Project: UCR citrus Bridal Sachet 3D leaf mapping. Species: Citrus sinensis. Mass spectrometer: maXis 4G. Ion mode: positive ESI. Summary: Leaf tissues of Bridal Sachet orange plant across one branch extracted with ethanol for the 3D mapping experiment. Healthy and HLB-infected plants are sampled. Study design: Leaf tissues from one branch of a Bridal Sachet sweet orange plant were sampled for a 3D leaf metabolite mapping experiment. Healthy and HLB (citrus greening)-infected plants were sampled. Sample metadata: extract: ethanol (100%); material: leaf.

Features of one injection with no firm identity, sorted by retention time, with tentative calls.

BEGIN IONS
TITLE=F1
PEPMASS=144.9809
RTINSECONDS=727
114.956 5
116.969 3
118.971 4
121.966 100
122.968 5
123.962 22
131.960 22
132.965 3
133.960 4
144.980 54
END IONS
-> Reads as inorganic or metal-containing ion. (p = 0.80)

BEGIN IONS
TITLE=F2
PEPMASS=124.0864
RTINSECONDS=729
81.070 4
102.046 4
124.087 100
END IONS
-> Tentative composition C6H10N3+. A better scan would help confirm this.

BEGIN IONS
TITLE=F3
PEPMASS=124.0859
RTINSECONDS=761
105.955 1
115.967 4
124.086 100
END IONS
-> The ion is C6H10N3+. A better scan would help confirm this.

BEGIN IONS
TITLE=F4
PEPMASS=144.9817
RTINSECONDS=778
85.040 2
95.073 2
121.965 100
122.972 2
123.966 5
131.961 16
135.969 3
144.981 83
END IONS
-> Reads as inorganic or metal-containing ion. (p = 0.80)

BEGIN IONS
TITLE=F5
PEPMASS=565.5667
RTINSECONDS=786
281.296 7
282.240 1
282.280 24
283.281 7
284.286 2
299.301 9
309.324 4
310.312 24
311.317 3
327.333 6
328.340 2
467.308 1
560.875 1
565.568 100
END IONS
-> [M+H]+ of C36H72N2O2; probably N-[2-(hexadecanoylamino)ethyl]octadecanamide, CCCCCCCCCCCCCCCCCC(=O)NCCNC(=O)CCCCCCCCCCCCCCC or a near isomer. (p = 0.72).
Annotated peaks: 565.568: C36H73N2O2+ precursor; 327.333: C20H43N2O+; 310.312: C20H40NO+; 309.324: C20H41N2+; 282.280: C18H36NO+; 282.240: C17H32NO2+; 281.296: C18H37N2+
Candidates for C36H72N2O2 [M+H]+, with the chance of each: N-[2-(hexadecanoylamino)ethyl]octadecanamide, CCCCCCCCCCCCCCCCCC(=O)NCCNC(=O)CCCCCCCCCCCCCCC (0.72); other (0.28)

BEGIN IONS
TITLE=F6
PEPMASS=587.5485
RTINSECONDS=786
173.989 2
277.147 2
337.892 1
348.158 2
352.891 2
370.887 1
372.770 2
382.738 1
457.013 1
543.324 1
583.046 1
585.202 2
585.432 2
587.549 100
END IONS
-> The ion is C36H72N2NaO2+. This ion alone may not settle the call.

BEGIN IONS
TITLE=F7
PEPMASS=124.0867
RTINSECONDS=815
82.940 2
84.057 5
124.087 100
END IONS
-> The ion is C6H10N3+. A better scan would help confirm this.

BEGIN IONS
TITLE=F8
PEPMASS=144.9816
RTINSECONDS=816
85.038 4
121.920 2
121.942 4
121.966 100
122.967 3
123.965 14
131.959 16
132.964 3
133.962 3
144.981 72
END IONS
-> Reads as inorganic or metal-containing ion. (p = 0.80)

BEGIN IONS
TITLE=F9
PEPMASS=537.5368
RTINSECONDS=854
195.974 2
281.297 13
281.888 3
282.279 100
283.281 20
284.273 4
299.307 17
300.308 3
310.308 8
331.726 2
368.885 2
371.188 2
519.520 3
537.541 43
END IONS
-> Tentatively N-[2-(hexadecanoylamino)ethyl]hexadecanamide, CCCCCCCCCCCCCCCC(=O)NCCNC(=O)CCCCCCCCCCCCCCC or a related isomer (C34H68N2O2, [M+H]+). Class: Fatty Acyls. A better scan would help confirm this. (p = 0.59).
Annotated peaks: 310.308: C20H40NO+; 299.307: C18H39N2O+; 282.279: C18H36NO+
Candidates for C34H68N2O2 [M+H]+, with the chance of each: N-[2-(hexadecanoylamino)ethyl]hexadecanamide, CCCCCCCCCCCCCCCC(=O)NCCNC(=O)CCCCCCCCCCCCCCC (0.59); other (0.41)

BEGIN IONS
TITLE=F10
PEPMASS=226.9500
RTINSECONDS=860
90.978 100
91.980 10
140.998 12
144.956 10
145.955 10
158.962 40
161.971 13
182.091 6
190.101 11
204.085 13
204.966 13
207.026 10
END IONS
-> Reads as inorganic or metal-containing ion. (p = 0.80)

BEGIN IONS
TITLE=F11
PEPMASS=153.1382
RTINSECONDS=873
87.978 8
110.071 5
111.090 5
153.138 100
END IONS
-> The ion is C9H17N2+. A better scan would help confirm this.

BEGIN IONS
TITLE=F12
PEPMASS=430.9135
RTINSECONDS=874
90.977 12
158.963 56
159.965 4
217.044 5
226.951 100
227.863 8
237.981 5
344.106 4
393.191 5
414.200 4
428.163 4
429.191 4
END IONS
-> Reads as inorganic or metal-containing ion. (p = 0.80)

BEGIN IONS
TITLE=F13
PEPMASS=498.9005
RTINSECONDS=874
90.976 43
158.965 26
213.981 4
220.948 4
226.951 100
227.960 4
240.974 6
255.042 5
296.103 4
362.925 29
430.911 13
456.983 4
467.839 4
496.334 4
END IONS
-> Reads as inorganic or metal-containing ion. (p = 0.80)

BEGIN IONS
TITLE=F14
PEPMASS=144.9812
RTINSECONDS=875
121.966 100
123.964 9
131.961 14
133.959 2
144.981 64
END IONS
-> Reads as inorganic or metal-containing ion. (p = 0.80)

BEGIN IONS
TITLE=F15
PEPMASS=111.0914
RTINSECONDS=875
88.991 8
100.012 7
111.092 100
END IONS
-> Tentative composition C6H11N2+. A better scan would help confirm this.

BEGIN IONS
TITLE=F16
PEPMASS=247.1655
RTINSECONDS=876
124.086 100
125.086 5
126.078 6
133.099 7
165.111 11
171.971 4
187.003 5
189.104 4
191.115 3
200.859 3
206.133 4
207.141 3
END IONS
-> The ion is C12H19N6+. A better scan would help confirm this. (p = 0.97).
Annotated peaks: 124.086: C6H10N3+

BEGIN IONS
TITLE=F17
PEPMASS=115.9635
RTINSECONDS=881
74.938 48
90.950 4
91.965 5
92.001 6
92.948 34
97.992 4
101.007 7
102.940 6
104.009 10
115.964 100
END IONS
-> Reads as inorganic or metal-containing ion. A better scan would help confirm this. (p = 0.77)

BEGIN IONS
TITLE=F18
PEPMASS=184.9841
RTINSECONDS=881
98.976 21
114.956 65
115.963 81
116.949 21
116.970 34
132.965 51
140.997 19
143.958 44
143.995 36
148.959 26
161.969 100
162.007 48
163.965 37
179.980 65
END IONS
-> Reads as inorganic or metal-containing ion. (p = 0.80)

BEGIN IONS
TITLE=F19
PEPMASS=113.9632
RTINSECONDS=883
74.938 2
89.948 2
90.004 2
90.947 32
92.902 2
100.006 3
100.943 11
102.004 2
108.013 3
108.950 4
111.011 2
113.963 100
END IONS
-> Reads as inorganic or metal-containing ion. (p = 0.80)

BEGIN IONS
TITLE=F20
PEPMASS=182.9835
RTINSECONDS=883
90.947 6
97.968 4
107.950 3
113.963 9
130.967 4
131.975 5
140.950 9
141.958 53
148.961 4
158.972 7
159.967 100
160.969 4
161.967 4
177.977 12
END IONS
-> Reads as inorganic or metal-containing ion. (p = 0.80)

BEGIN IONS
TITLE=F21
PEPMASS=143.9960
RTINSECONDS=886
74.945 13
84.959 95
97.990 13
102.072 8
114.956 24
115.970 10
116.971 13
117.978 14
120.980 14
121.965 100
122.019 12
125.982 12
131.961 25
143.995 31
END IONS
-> Reads as inorganic or metal-containing ion. (p = 0.80)

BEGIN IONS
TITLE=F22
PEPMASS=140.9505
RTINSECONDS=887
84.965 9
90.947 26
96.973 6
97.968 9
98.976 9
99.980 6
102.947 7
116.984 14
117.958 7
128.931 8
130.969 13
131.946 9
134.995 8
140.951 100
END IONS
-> Reads as inorganic or metal-containing ion. A better scan would help confirm this. (p = 0.77)

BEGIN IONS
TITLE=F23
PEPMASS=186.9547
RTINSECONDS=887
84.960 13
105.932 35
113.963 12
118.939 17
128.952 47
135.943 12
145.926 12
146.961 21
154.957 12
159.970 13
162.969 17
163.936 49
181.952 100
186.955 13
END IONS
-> Reads as inorganic or metal-containing ion. A better scan would help confirm this. (p = 0.78)

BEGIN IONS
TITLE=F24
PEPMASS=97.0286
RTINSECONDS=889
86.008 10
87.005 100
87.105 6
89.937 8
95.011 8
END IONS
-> Tentative composition C5H5O2+. A better scan would help confirm this. Much of the strong signal is not assigned to this ion.

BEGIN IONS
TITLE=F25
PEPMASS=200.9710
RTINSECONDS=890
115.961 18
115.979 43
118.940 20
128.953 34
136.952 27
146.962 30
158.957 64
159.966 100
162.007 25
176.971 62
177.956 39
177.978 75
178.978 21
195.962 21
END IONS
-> Reads as inorganic or metal-containing ion. A better scan would help confirm this. (p = 0.78)

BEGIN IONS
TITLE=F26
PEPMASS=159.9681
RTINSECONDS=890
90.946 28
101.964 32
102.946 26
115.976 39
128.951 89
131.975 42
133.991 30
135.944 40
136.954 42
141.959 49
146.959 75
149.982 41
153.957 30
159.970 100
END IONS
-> Reads as inorganic or metal-containing ion. A better scan would help confirm this. (p = 0.78)

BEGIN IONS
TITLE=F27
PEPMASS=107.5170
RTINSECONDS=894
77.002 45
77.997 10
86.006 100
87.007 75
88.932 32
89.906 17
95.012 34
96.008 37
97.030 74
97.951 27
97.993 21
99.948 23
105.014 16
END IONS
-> No confident match or formula.

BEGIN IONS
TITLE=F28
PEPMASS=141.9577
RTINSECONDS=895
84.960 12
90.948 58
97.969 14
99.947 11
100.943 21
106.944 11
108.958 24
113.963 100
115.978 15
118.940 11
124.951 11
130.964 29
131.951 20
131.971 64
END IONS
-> Reads as inorganic or metal-containing ion. (p = 0.80)

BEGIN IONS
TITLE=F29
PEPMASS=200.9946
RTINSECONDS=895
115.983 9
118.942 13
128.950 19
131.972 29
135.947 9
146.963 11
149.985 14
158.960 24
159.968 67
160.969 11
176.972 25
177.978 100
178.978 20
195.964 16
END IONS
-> Reads as inorganic or metal-containing ion. (p = 0.80)

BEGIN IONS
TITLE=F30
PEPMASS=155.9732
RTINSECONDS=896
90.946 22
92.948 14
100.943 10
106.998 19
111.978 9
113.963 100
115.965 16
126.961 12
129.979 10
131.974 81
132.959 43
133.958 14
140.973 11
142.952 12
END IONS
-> Likely iron adduct ion: FeC4H6NO2+. A better scan would help confirm this. (p = 0.95)
